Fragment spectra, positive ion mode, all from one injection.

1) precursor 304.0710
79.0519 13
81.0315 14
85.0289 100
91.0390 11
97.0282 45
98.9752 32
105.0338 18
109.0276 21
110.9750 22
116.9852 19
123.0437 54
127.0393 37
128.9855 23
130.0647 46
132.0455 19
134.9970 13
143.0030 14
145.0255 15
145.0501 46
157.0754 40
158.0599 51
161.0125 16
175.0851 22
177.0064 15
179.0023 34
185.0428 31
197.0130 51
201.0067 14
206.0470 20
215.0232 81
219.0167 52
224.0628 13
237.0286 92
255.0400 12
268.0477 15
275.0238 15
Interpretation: Likely metal adduct ion. (p = 0.57). RT 2.2 min.

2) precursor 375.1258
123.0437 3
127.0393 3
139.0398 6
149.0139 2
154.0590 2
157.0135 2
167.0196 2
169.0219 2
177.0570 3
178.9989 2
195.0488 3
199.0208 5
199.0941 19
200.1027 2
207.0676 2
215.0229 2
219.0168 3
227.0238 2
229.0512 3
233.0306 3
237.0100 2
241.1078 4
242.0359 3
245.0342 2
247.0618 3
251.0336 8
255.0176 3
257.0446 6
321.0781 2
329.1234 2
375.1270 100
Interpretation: The ion is C14H24NaO10+. A better scan would help confirm this. RT 2.6 min.

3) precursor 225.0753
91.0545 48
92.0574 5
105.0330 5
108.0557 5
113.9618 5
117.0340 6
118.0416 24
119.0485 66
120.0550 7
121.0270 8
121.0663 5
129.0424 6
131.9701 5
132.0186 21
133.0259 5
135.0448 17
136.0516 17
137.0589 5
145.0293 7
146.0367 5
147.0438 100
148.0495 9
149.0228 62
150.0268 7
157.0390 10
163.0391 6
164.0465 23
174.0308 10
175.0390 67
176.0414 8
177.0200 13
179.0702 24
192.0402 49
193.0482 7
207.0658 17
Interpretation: [M+H]+ of C11H12O5; best candidate, uncertain: Sinapic acid, COc1cc(C=CC(=O)O)cc(OC)c1O. Likely class: Cinnamic acids and derivatives. (p = 0.56). RT 2.5 min.
Peak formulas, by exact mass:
- m/z 207.0658 C11H11O4+
- m/z 179.0702 C10H11O3+
- m/z 175.0390 C10H7O3+
- m/z 174.0308 C10H6O3+•
- m/z 164.0465 C9H8O3+•
- m/z 163.0391 C9H7O3+
- m/z 149.0228 C8H5O3+
- m/z 147.0438 C9H7O2+
- m/z 145.0293 C9H5O2+
- m/z 137.0589 C8H9O2+
- m/z 136.0516 C8H8O2+•
- m/z 135.0448 C8H7O2+
- m/z 119.0485 C8H7O+
- m/z 118.0416 C8H6O+•
- m/z 117.0340 C8H5O+
- m/z 105.0330 C7H5O+
- m/z 91.0545 C7H7+
Structure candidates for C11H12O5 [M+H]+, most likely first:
- 56% Sinapic acid, COc1cc(C=CC(=O)O)cc(OC)c1O
- 8% 3-(3-hydroxy-4,5-dimethoxyphenyl)prop-2-enoic acid, COc1cc(C=CC(=O)O)cc(O)c1OC
- 36% not listed

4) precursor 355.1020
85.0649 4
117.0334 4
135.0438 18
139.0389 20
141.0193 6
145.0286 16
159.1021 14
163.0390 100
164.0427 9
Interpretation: Likely Chlorogenic Acid, O=C(C=Cc1ccc(O)c(O)c1)OC1CC(O)(C(=O)O)CC(O)C1O (C16H18O9, [M+H]+). (p = 0.83). RT 2.6 min.
Peak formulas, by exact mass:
- m/z 163.0390 C9H7O3+ caffeoyl acylium
- m/z 159.1021 C8H15O3+
- m/z 145.0286 C9H5O2+
- m/z 139.0389 C7H7O3+
- m/z 135.0438 C8H7O2+ (*C=Cc1ccc(O)c(O)c1)
- m/z 117.0334 C8H5O+
- m/z 85.0649 C5H9O+
Structure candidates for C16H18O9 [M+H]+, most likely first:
- 83% Chlorogenic Acid, O=C(C=Cc1ccc(O)c(O)c1)OC1CC(O)(C(=O)O)CC(O)C1O
- 4% Cryptochlorogenic acid, O=C(C=Cc1ccc(O)c(O)c1)OC1C(O)CC(O)(C(=O)O)CC1O
- 13% not listed

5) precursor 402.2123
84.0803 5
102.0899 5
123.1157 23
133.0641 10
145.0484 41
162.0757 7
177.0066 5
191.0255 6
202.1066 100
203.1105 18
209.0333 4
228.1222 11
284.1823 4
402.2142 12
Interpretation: Likely formula C19H31NO8 ([M+H]+, ion C19H32NO8+). A better scan would help confirm this. (p = 0.72). RT 2.3 min.
Peak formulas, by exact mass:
- m/z 402.2142 C19H32NO8+ (precursor)
- m/z 228.1222 C11H18NO4+
- m/z 202.1066 C9H16NO4+
- m/z 162.0757 C6H12NO4+
- m/z 133.0641 C9H9O+
- m/z 84.0803 C5H10N+
Structure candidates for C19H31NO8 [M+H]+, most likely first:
- 16% CC1(C)CC(OC(=O)CCC(=O)O)CC(C)(C)N1CCOC(=O)CCC(=O)O (in silico)
- 84% not listed

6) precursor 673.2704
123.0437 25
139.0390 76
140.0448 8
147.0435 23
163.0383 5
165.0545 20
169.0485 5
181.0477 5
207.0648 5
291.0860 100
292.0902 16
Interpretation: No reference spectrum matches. No confident formula. Fragments with one fitting formula: 139.0390 C7H7O3+, 123.0437 C7H7O2+. RT 2.7 min.

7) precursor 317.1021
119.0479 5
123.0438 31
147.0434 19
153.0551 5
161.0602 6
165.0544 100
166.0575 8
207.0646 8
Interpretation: Likely formula C17H16O6 ([M+H]+, ion C17H17O6+). (p = 0.86). RT 2.5 min.
Peak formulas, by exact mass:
- m/z 207.0646 C11H11O4+
- m/z 165.0544 C9H9O3+
- m/z 161.0602 C10H9O2+
- m/z 153.0551 C8H9O3+
- m/z 147.0434 C9H7O2+
- m/z 123.0438 C7H7O2+

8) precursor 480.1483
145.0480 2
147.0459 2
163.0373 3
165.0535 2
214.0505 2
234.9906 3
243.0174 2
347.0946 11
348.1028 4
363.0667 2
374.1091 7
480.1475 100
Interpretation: [M+Na]+ of C20H27NO11; a weak lead is amygdalin, N#CC(OC1OC(COC2OC(CO)C(O)C(O)C2O)C(O)C(O)C1O)c1ccccc1 or something close to it. A better scan would help confirm this. (p = 0.64). RT 2.3 min.
Peak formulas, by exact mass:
- m/z 480.1475 C20H27NNaO11+ (precursor)
- m/z 374.1091 C15H20NO10+
- m/z 347.0946 C12H20NaO10+
- m/z 214.0505 C12H8NO3+
- m/z 163.0373 C7H8NaO3+
- m/z 145.0480 C4H10NaO4+
Structure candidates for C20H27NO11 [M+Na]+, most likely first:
- 44% amygdalin, N#CC(OC1OC(COC2OC(CO)C(O)C(O)C2O)C(O)C(O)C1O)c1ccccc1
- 10% Eucalyptosin A, N#CC(OC1OC(CO)C(O)C(O)C1OC1OC(CO)C(O)C(O)C1O)c1ccccc1
- 46% not listed

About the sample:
Organism or sample type: Malus domestica
Mass spectrometer: maXis
This injection: material: apple cider; strain: Granny
Repository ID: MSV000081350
